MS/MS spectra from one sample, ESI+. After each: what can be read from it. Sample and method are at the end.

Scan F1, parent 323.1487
81.0700	48	C6H9+
95.0856	38	C7H11+
97.0285	54	C5H5O2+
115.0391	41	C5H7O3+
119.0856	37	C9H11+
147.0805	39	C10H11O+ loss of C7H12O5
147.1170	74	C11H15+ loss of C6H8O6
149.1326	41	C11H17+ loss of C6H6O6
165.0911	33	C10H13O2+ loss of C7H10O4
175.1119	45	C12H15O+ loss of C5H8O5
262.1521	100
272.0809	59
287.1288	33	C17H19O4+ loss of 2 H2O
304.1617	69
-> Tentative composition C17H23O6+. Observed at 4.2 min.

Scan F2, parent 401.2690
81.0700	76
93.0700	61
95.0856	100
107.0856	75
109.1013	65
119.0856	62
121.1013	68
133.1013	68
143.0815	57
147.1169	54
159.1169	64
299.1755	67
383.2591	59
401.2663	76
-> Precursor loses H2O to 383.2591. Small ions: 159.1169 C12H15+, 147.1169 C11H15+, 143.0815 C6H11N2O2+, 133.1013 C10H13+, 121.1013 C9H13+, 119.0856 C9H11+, 109.1013 C8H13+, 107.0856 C8H11+, 95.0856 C7H11+, 93.0700 C7H9+, 81.0700 C6H9+. No formula scored well. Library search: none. Observed at 4.2 min.

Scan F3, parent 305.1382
107.0856	13	C8H11+ loss of C9H10O5
113.0598	33	C6H9O2+ loss of C11H12O3
133.1013	15	C10H13+ loss of C7H8O5
138.0187	22
139.0027	26
147.1169	25	C11H15+ loss of C6H6O5
151.0754	13	C9H11O2+ loss of C8H10O3
217.1224	14	C14H17O2+ loss of C3H4O3
233.1173	100	C14H17O3+ loss of C3H4O2
245.0810	34	C14H13O4+ loss of C3H8O
263.1643	69
264.1676	20
286.1440	17
287.1267	41
-> Likely formula C17H20O5 ([M+H]+, ion C17H21O5+). Observed at 4.2 min.

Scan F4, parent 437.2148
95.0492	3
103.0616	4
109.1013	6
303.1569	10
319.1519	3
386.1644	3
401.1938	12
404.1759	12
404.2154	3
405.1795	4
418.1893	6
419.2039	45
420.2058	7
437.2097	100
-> Precursor loses H2O to 419.2039, 2 H2O to 401.1938. Small ions: 109.1013 C8H13+, 95.0492 C6H7O+. No formula scored well. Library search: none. Observed at 4.3 min.

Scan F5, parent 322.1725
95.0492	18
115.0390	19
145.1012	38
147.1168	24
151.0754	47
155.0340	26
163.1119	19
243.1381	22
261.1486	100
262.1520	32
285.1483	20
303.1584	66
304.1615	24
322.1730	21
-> Small ions: 163.1119 C11H15O+, 155.0340 C7H7O4+, 151.0754 C9H11O2+, 115.0390 C5H7O3+, 95.0492 C6H7O+. No formula scored well. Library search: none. Observed at 4.2 min.

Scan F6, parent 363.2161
109.1013	38	C8H13+
119.0856	38	C9H11+
133.1013	44	C10H13+
145.1013	68	C11H13+
147.1170	57	C11H15+
159.1169	51	C12H15+
187.1484	78	C14H19+ loss of C7H12O5
201.1640	53	C15H21+ loss of C6H10O5
301.1436	52	C18H21O4+ loss of C3H10O
303.1590	41	C18H23O4+ loss of C3H8O
319.1540	100	C18H23O5+ loss of C3H8
327.1956	67	C21H27O3+ loss of 2 H2O
345.2080	93
346.1639	50
-> Likely formula C21H30O5 ([M+H]+, ion C21H31O5+). Observed at 4.2 min.

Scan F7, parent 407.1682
74.0965	6
275.1255	4	C14H20NaO4+ loss of C5H8O4
293.1110	9
313.1411	4	C17H22NaO4+ loss of C2H6O4
329.1360	3
348.1806	4
357.1309	24
358.1343	3
375.1415	100	C18H24NaO7+ loss of CH4O
376.1448	13
389.1942	12
407.1670	37	precursor
-> Tentative composition C19H28NaO8+. This scan alone may not settle the call. Observed at 4.2 min.

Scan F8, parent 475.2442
124.0759	14	C7H10NO+
195.1132	8	C10H15N2O2+
199.1084	20	C9H15N2O3+
217.1225	9	C14H17O2+
223.1081	9	C11H15N2O3+
233.1178	10	C14H17O3+
241.1187	16	C11H17N2O4+
269.1137	10	C12H17N2O5+
298.1438	14	C18H20NO3+ loss of C7H15NO4
340.1909	14	C21H26NO3+ loss of C4H9NO4
378.0510	14
434.1170	15
457.2324	20	C25H33N2O6+ loss of H2O
475.2446	100	precursor
-> Tentative composition C25H35N2O7+. Observed at 4.2 min.

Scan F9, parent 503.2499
70.0653	33	C4H8N+
72.0809	19	C4H10N+
112.0870	22	C5H10N3+
114.1027	12	C5H12N3+
124.0757	6	C7H10NO+
166.0976	45	C8H12N3O+
286.1440	26	C17H20NO3+
382.2125	46	C22H28N3O3+ loss of C3H7NO4
383.2158	6
399.2389	19
442.2334	8	C24H32N3O5+ loss of CH3NO2
459.2603	100	C24H35N4O5+ loss of CO2
460.2633	15
503.2480	36	precursor
-> Likely formula C25H34N4O7 ([M+H]+, ion C25H35N4O7+). Observed at 4.2 min.

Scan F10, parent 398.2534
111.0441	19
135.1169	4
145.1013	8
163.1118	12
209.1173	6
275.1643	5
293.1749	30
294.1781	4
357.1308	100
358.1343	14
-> Tentative composition C21H36NO6+. This scan alone may not settle the call. Much of the strong signal is not assigned to this ion. Observed at 4.2 min.

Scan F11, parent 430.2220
95.0492	15	C6H7O+
105.0700	5	C8H9+
147.1170	6	C11H15+
170.1177	5	C9H16NO2+
214.1075	19	C10H16NO4+
289.1436	6	C17H21O4+ loss of C7H11NO2
317.1382	5	C18H21O5+ loss of C6H11NO
327.1226	12	C19H19O5+ loss of C5H13NO
345.1331	38	C19H21O6+ loss of C5H11N
394.2015	9	C24H28NO4+ loss of 2 H2O
412.2122	33	C24H30NO5+ loss of H2O
412.2846	14
413.2151	6
430.2228	100	precursor
-> Tentative composition C24H32NO6+. This scan alone may not settle the call. Observed at 4.2 min.

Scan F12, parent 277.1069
111.0077	6	C5H3O3+ loss of C10H14O2
111.0441	15	C6H7O2+ loss of C9H10O3
129.0546	48	C6H9O3+ loss of C9H8O2
147.1169	5	C11H15+ loss of C4H2O5
149.1326	5
217.0860	100	C13H13O3+ loss of C2H4O2
217.1215	5
218.0893	7
258.1207	6
259.1321	6
-> Likely formula C15H16O5 ([M+H]+, ion C15H17O5+). This scan alone may not settle the call. Observed at 4.2 min.

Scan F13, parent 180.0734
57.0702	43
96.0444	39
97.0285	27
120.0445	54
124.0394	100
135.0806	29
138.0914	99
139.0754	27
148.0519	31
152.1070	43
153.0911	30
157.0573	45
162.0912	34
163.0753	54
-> Small ions: 97.0285 C5H5O2+, 96.0444 C5H6NO+, 57.0702 C4H9+. No formula scored well. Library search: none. Observed at 4.2 min.

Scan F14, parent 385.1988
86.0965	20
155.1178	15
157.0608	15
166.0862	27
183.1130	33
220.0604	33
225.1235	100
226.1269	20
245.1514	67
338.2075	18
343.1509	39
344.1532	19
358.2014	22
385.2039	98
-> Precursor loses C3H6 to 343.1509. Small ions: 157.0608 C6H9N2O3+, 155.1178 C8H15N2O+, 86.0965 C5H12N+. No formula scored well. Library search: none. Observed at 4.2 min.

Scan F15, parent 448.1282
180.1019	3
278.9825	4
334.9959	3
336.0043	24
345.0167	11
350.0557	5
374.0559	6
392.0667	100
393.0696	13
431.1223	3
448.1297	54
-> Likely metal adduct ion. Observed at 4.2 min.

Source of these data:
Species: Alternaria
Acquired on: Q Exactive
This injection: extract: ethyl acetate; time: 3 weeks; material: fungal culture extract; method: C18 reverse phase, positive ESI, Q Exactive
Project: Chemical and Genetic Fungal Diversity
